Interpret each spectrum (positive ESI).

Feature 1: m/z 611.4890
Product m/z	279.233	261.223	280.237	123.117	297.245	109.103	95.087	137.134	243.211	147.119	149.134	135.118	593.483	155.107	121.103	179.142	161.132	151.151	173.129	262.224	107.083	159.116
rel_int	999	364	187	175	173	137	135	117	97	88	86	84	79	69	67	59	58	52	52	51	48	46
label	C18H31O2+	C18H29O+	-	C9H15+	C18H33O3+	C8H13+	C7H11+	C10H17+	C18H27+	-	C11H17+	C10H15+	C36H65O6+	C9H15O2+	-	-	-	-	-	-	-	-
Assignment: Ion formula probably C36H67O7+. Another ion of the same compound would help confirm this. Estimated probability 0.68. Elutes at 8.0 min.

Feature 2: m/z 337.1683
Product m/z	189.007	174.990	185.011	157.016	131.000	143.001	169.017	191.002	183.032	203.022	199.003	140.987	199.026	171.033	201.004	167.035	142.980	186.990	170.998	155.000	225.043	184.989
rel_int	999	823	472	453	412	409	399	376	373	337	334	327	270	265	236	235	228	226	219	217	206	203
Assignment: Reads as metal adduct ion. Estimated probability 0.72. Elutes at 8.3 min.

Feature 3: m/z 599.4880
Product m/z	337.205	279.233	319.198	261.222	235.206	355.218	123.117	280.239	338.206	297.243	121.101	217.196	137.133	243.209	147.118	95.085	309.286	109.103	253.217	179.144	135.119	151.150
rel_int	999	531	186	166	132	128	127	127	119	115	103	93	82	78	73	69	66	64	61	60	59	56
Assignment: Small ions: 151.150 C11H19+, 147.118 C11H15+, 137.133 C10H17+, 121.101 C9H13+. Formula: undetermined. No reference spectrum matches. Elutes at 8.4 min.

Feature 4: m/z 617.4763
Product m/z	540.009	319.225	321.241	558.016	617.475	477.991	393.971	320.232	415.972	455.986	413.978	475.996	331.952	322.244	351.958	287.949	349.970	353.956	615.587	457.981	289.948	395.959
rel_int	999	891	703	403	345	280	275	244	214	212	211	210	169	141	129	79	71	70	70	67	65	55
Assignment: Ion formula probably C36H66NaO6+. This scan alone may not settle the call. Much of the strong signal is not assigned to this ion. Elutes at 8.8 min.

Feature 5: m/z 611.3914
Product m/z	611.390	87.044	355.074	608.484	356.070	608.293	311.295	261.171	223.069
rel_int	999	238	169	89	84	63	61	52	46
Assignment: Reads as siloxane background ion. This scan alone may not settle the call. Estimated probability 0.93. Elutes at 9.2 min.

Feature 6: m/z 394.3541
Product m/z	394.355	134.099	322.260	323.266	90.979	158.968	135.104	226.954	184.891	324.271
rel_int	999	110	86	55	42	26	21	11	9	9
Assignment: Ion formula probably C21H48NO5+. The call may need more than this one scan. Elutes at 10.1 min.

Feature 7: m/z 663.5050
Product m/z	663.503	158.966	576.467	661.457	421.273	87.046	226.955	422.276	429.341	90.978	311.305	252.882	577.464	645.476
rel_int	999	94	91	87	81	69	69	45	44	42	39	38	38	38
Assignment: Reads as inorganic or metal-containing ion. This scan alone may not settle the call. Estimated probability 0.78. Elutes at 10.4 min.

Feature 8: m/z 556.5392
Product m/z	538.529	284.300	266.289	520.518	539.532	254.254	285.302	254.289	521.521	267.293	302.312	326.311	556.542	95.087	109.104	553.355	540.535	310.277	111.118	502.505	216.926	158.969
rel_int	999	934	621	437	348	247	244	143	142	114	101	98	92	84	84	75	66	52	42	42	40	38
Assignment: Precursor loses H2O to 538.529, 2 H2O to 520.518. Formula: undetermined. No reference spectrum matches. Elutes at 10.6 min.

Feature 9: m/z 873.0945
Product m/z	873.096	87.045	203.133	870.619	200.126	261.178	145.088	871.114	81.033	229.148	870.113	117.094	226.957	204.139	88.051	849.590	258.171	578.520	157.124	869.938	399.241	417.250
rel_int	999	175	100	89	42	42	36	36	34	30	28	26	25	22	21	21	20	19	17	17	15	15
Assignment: Small ions: 157.124 C9H17O2+, 87.045 C4H7O2+. Formula: undetermined. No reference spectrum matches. Elutes at 10.6 min.

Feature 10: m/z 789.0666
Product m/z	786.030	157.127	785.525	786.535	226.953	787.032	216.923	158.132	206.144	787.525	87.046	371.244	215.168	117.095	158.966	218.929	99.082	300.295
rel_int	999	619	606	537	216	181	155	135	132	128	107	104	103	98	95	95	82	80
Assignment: Small ions: 99.082 C6H11O+, 87.046 C4H7O2+. Formula: undetermined. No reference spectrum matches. Elutes at 10.8 min.

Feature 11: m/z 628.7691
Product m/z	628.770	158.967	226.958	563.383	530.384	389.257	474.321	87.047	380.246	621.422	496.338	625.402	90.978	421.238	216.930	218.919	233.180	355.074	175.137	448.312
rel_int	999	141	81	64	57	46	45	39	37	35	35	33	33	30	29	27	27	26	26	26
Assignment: Reads as inorganic or metal-containing ion. This scan alone may not settle the call. Estimated probability 0.58. Elutes at 10.9 min.

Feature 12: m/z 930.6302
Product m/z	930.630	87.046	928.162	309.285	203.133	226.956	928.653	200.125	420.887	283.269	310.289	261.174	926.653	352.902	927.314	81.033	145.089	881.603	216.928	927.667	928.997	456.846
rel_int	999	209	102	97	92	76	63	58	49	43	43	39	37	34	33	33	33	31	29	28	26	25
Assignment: Small ions: 87.046 C4H7O2+. Formula: undetermined. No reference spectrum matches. Elutes at 11.1 min.

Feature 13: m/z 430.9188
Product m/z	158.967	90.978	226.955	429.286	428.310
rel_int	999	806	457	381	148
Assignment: Probably not a sample metabolite as such: salt cluster ion, C6H6O12Na7+. Estimated probability 0.84. Elutes at 11.2 min.

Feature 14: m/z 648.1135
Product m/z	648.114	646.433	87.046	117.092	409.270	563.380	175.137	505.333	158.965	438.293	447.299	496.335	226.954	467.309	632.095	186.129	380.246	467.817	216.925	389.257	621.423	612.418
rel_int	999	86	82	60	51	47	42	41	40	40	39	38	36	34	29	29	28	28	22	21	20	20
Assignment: Reads as inorganic or metal-containing ion. This scan alone may not settle the call. Estimated probability 0.78. Elutes at 11.2 min.

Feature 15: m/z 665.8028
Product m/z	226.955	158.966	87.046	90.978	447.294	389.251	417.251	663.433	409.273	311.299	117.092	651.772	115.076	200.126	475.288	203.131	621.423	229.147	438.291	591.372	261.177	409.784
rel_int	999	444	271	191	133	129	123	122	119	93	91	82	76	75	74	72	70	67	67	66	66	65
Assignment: Reads as inorganic or metal-containing ion. This scan alone may not settle the call. Estimated probability 0.73. Elutes at 11.4 min.

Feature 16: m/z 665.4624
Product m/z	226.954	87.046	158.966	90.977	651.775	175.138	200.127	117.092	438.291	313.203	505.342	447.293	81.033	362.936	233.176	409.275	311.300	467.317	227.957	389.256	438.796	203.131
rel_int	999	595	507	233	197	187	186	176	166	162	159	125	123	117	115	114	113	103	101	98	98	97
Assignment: Ion formula probably C42H64O4P+. What was isolated is the M+2 isotope of that ion. Elutes at 11.5 min.

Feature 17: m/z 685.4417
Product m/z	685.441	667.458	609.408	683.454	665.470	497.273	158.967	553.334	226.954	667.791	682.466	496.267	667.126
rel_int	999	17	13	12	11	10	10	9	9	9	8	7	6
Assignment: Ion formula probably C42H63NaO4P+. Another ion of the same compound would help confirm this. Elutes at 11.6 min.

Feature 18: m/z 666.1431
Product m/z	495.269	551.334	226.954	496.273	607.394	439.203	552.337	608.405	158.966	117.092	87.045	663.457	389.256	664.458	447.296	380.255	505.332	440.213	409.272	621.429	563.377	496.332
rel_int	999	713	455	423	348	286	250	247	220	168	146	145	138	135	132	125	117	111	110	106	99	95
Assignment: Small ions: 117.092 C6H13O2+, 87.045 C4H7O2+. Formula: undetermined. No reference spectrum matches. Elutes at 11.6 min.

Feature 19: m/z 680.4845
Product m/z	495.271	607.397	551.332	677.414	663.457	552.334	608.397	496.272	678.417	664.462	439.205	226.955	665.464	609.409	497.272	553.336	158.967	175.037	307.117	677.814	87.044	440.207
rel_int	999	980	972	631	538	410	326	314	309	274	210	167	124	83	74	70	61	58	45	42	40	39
label	C30H40O4P+	C38H56O4P+	C34H48O4P+	-	C42H64O4P+	-	-	-	-	C42H65O4P+•	C26H32O4P+	-	-	C38H58O4P+	-	-	-	-	-	-	-	-
Assignment: [M+NH4]+ of C42H63O4P; best candidate, uncertain: Tris(2,4-di-tert-butylphenyl)phosphate, CC(C)(C)c1ccc(OP(=O)(Oc2ccc(C(C)(C)C)cc2C(C)(C)C)Oc2ccc(C(C)(C)C)cc2C(C)(C)C)c(C(C)(C)C)c1. Likely class: Organic phosphoric acids and derivatives. Estimated probability 0.66. Elutes at 11.6 min.
Structure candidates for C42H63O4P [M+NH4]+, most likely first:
Tris(2,4-di-tert-butylphenyl)phosphate, CC(C)(C)c1ccc(OP(=O)(Oc2ccc(C(C)(C)C)cc2C(C)(C)C)Oc2ccc(C(C)(C)C)cc2C(C)(C)C)c(C(C)(C)C)c1 (0.66)
not listed (0.34)

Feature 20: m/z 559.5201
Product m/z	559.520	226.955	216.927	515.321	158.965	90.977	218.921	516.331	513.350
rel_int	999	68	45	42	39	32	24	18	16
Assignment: Ion formula C34H68N2NaO2+; adduct and structure open. Another ion of the same compound would help confirm this. Elutes at 11.6 min.

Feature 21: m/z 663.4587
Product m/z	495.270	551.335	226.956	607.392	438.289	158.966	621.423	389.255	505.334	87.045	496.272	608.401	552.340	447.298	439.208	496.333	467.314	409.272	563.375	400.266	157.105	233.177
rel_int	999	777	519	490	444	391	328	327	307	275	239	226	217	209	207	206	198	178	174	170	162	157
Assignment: Ion C42H64O4P+, likely [M+H]+ of C42H63O4P; structure open. Elutes at 11.6 min.

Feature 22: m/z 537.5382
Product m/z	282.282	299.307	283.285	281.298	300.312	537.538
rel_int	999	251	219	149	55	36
label	C18H36NO+	C18H39N2O+	-	C18H37N2+	-	C34H69N2O2+ precursor
Assignment: [M+H]+ of C34H68N2O2; a weak lead is N-[2-(hexadecanoylamino)ethyl]hexadecanamide, CCCCCCCCCCCCCCCC(=O)NCCNC(=O)CCCCCCCCCCCCCCC or something close to it. Estimated probability 0.68. Elutes at 11.7 min.
Structure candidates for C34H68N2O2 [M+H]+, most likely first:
N-[2-(hexadecanoylamino)ethyl]hexadecanamide, CCCCCCCCCCCCCCCC(=O)NCCNC(=O)CCCCCCCCCCCCCCC (0.68)
not listed (0.32)

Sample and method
Sample origin: Mus musculus
MS platform: maXis
Study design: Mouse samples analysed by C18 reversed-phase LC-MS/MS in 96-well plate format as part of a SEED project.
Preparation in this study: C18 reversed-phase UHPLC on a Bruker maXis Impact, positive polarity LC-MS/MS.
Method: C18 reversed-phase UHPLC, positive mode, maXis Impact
Data set: SEED - select analysis files
